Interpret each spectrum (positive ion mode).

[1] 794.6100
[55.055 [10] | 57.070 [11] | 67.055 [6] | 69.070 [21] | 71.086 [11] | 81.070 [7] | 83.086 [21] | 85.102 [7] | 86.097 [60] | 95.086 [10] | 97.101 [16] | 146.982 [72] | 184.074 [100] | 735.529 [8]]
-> C46H85NO7P+; most likely C46H84NO7P as [M+H]+. No structure assigned. This scan alone may not settle the call. Observed at 7.7 min.
Peak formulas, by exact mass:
  735.529 C43H76O7P+ loss of C3H9N
  184.074 C5H15NO4P+
  97.101 C7H13+
  95.086 C7H11+
  86.097 C5H12N+
  85.102 C6H13+
  83.086 C6H11+
  81.070 C6H9+
  71.086 C5H11+
  69.070 C5H9+
  67.055 C5H7+
  57.070 C4H9+
  55.055 C4H7+

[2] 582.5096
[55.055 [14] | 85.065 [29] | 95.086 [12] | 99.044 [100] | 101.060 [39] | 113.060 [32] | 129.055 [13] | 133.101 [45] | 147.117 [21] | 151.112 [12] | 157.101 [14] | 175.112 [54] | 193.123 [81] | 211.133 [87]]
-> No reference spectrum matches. Candidate ion formulas, none certain: C35H68NO5+ 0.86. The first would be C35H64O5 as [M+NH4]+. Under C35H68NO5+: main product ions: 211.133 C12H19O3+, 193.123 C12H17O2+, 175.112 C12H15O+, 157.101 C12H13+, 151.112 C10H15O+, 147.117 C11H15+, 129.055 C6H9O3+, 113.060 C6H9O2+, 101.060 C5H9O2+, 99.044 C5H7O2+, 95.086 C7H11+, 85.065 C5H9O+, 55.055 C4H7+. Observed at 7.6 min.

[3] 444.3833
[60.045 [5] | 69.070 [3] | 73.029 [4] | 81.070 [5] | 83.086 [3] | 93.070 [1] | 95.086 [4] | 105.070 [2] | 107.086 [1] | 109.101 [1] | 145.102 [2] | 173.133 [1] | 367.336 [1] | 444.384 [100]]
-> Tentative composition C29H50NO2+. This scan alone may not settle the call. Observed at 7.6 min.
Peak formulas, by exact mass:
  444.384 C29H50NO2+ precursor
  367.336 C27H43+ loss of C2H7NO2
  173.133 C13H17+
  145.102 C11H13+
  109.101 C8H13+
  107.086 C8H11+
  105.070 C8H9+
  95.086 C7H11+
  93.070 C7H9+
  83.086 C6H11+
  81.070 C6H9+
  73.029 C3H5O2+
  69.070 C5H9+
  60.045 C2H6NO+

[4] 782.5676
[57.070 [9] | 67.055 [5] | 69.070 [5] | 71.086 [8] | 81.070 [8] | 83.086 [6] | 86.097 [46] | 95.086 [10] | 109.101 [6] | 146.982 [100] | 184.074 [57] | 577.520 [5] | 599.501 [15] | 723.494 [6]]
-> C42H82NNaO8P+; most likely C42H82NO8P as [M+Na]+. No structure assigned. Class: Glycerophospholipids. Observed at 7.7 min.
Peak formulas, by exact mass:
  723.494 C39H73NaO8P+ loss of C3H9N
  146.982 C2H5NaO4P+
  109.101 C8H13+
  95.086 C7H11+
  86.097 C5H12N+
  83.086 C6H11+
  81.070 C6H9+
  71.086 C5H11+
  69.070 C5H9+
  67.055 C5H7+
  57.070 C4H9+

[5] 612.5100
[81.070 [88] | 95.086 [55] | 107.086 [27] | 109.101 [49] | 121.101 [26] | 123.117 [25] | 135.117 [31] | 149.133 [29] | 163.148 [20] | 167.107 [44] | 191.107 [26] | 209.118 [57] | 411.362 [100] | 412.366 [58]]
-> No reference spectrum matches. No formula scored well. Low-mass fragments fit 163.148 C12H19+, 149.133 C11H17+, 135.117 C10H15+, 123.117 C9H15+, 109.101 C8H13+, 107.086 C8H11+, 95.086 C7H11+, 81.070 C6H9+. Observed at 7.5 min.

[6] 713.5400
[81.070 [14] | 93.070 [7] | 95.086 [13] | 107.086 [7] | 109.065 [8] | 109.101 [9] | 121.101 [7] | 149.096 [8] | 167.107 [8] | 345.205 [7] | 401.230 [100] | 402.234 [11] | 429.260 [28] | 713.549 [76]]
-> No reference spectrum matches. No formula scored well. Low-mass fragments fit 109.101 C8H13+, 107.086 C8H11+, 95.086 C7H11+, 93.070 C7H9+, 81.070 C6H9+. Observed at 7.5 min.

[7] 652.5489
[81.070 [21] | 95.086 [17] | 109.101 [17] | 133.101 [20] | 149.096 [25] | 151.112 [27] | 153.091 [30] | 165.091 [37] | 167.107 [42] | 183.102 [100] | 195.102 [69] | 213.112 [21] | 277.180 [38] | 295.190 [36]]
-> Tentative composition C39H74NO6+. Observed at 7.7 min.
Peak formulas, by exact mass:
  295.190 C17H27O4+
  277.180 C17H25O3+
  213.112 C11H17O4+
  195.102 C11H15O3+
  183.102 C10H15O3+
  167.107 C10H15O2+
  165.091 C10H13O2+
  153.091 C9H13O2+
  151.112 C10H15O+
  149.096 C10H13O+
  109.101 C8H13+
  95.086 C7H11+
  81.070 C6H9+

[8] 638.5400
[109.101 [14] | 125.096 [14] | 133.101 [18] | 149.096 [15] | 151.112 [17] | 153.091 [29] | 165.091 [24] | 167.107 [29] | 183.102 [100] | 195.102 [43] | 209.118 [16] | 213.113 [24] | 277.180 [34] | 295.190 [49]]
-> Tentative composition C38H72NO6+. Observed at 7.5 min.
Peak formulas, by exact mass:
  295.190 C17H27O4+
  277.180 C17H25O3+
  213.113 C11H17O4+
  209.118 C12H17O3+
  195.102 C11H15O3+
  183.102 C10H15O3+
  167.107 C10H15O2+
  165.091 C10H13O2+
  153.091 C9H13O2+
  151.112 C10H15O+
  149.096 C10H13O+
  109.101 C8H13+

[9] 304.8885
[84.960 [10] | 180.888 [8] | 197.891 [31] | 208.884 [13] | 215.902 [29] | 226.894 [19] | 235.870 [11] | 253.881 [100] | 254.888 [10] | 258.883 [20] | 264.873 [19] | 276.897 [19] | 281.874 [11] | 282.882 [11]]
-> Likely inorganic or metal-containing ion. Observed at 7.9 min.

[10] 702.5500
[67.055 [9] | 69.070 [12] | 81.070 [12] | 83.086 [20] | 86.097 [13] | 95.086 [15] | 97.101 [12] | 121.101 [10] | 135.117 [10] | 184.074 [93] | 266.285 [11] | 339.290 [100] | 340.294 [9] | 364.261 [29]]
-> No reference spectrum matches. No formula scored well. Low-mass fragments fit 135.117 C10H15+, 97.101 C7H13+, 95.086 C7H11+, 86.097 C5H12N+, 83.086 C6H11+, 81.070 C6H9+, 69.070 C5H9+, 67.055 C5H7+. Observed at 7.8 min.

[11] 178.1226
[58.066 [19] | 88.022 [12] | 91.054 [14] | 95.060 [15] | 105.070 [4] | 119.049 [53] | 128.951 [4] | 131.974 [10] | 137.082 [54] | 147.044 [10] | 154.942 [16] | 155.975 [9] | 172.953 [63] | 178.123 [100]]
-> Tentative composition C11H16NO+. Another ion of the same compound would help confirm this. Observed at 9.0 min.

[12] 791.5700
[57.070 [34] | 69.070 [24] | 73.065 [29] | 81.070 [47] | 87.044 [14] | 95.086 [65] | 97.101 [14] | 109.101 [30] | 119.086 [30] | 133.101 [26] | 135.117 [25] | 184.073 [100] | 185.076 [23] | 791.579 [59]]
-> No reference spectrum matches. No formula scored well. Low-mass fragments fit 135.117 C10H15+, 119.086 C9H11+, 109.101 C8H13+, 97.101 C7H13+, 95.086 C7H11+, 87.044 C4H7O2+, 81.070 C6H9+, 73.065 C4H9O+, 69.070 C5H9+, 57.070 C4H9+. Observed at 7.6 min.

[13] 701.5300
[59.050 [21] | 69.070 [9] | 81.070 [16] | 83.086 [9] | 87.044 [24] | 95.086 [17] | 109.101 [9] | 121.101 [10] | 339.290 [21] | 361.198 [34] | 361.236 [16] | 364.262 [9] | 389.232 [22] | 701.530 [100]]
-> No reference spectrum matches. No formula scored well. Low-mass fragments fit 109.101 C8H13+, 95.086 C7H11+, 87.044 C4H7O2+, 83.086 C6H11+, 81.070 C6H9+, 69.070 C5H9+, 59.050 C3H7O+. Observed at 7.5 min.

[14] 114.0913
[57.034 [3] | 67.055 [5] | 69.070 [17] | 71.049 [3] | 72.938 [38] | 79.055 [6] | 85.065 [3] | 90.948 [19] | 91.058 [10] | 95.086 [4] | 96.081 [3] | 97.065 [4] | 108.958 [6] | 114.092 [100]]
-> Composition C6H12NO+; not identified further. Observed at 8.5 min.

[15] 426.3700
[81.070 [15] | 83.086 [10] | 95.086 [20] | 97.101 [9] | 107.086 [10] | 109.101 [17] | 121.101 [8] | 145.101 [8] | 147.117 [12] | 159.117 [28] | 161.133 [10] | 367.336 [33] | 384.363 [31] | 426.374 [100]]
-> Tentative composition C29H48NO+. Observed at 7.5 min.
Peak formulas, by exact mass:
  426.374 C29H48NO+ precursor
  384.363 C27H46N+ loss of C2H2O
  367.336 C27H43+ loss of C2H5NO
  161.133 C12H17+
  159.117 C12H15+
  147.117 C11H15+
  145.101 C11H13+
  109.101 C8H13+
  107.086 C8H11+
  97.101 C7H13+
  95.086 C7H11+
  83.086 C6H11+
  81.070 C6H9+
Possible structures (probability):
  CC(=O)NC1CCC2(C)C(=CC=C3C2CCC2(C)C3CCC2C(C)CCCC(C)C)C1 as [M+H]+, p=7%
  CC(=O)NC1CC2C3CCC(C(C)CCCC(C)C)C3(C)CCC2C2(C)CCC(O)CC12O as [M+H-2H2O]+, p=4%
  none of these, p=89%

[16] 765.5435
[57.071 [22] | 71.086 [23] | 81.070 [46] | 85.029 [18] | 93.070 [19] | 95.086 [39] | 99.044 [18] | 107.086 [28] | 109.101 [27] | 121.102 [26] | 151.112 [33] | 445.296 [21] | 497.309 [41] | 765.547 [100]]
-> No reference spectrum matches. No formula scored well. Low-mass fragments fit 151.112 C10H15O+, 109.101 C8H13+, 107.086 C8H11+, 95.086 C7H11+, 93.070 C7H9+, 85.029 C4H5O2+, 81.070 C6H9+, 71.086 C5H11+, 57.071 C4H9+. Observed at 7.6 min.

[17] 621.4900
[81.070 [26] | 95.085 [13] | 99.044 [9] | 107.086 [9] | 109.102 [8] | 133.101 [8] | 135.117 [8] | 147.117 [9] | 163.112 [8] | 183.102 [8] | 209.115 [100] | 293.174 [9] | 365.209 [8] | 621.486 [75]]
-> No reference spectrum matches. No formula scored well. Low-mass fragments fit 163.112 C11H15O+, 147.117 C11H15+, 135.117 C10H15+, 109.102 C8H13+, 107.086 C8H11+, 95.085 C7H11+, 81.070 C6H9+. Observed at 7.5 min.

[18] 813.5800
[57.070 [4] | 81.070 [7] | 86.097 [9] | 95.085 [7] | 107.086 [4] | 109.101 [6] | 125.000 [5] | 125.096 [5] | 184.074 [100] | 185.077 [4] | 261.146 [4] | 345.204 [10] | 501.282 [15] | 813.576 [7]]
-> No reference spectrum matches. No formula scored well. Low-mass fragments fit 109.101 C8H13+, 95.085 C7H11+, 86.097 C5H12N+, 81.070 C6H9+. Observed at 7.5 min.

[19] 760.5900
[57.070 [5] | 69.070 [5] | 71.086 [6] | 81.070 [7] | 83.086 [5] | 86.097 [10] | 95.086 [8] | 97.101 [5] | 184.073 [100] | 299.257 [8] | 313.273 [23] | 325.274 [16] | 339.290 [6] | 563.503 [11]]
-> Tentative composition C42H83NO8P+. This scan alone may not settle the call. Observed at 7.6 min.
Peak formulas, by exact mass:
  563.503 C36H67O4+
  339.290 C21H39O3+
  325.274 C20H37O3+
  313.273 C19H37O3+
  299.257 C18H35O3+
  184.073 C5H15NO4P+
  97.101 C7H13+
  95.086 C7H11+
  86.097 C5H12N+
  83.086 C6H11+
  81.070 C6H9+
  71.086 C5H11+
  69.070 C5H9+
  57.070 C4H9+

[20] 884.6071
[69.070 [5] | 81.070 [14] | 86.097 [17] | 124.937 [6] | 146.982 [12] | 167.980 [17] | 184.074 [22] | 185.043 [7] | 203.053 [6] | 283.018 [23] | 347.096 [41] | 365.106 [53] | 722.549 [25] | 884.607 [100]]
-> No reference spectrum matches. No formula scored well. Low-mass fragments fit 86.097 C5H12N+, 81.070 C6H9+, 69.070 C5H9+. Observed at 7.7 min.

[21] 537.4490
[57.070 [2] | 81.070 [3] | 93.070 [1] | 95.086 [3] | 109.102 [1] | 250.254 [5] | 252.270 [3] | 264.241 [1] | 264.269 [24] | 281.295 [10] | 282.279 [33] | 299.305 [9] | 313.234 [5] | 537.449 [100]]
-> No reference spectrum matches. No formula scored well. Low-mass fragments fit 95.086 C7H11+, 81.070 C6H9+. Observed at 7.6 min.

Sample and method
Organism or sample type: Homo sapiens
Acquired on: Q Exactive
Preparation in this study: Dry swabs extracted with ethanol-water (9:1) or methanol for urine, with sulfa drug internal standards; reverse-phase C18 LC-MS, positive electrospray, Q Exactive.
Material: vagina
Clinical group: healthy
Method: C18 positive ESI, Q Exactive
Extract: ethanol-water (9:1)
Data set: Amerindians UrbanizationGradient
Tags: feces, urine, skin, urban
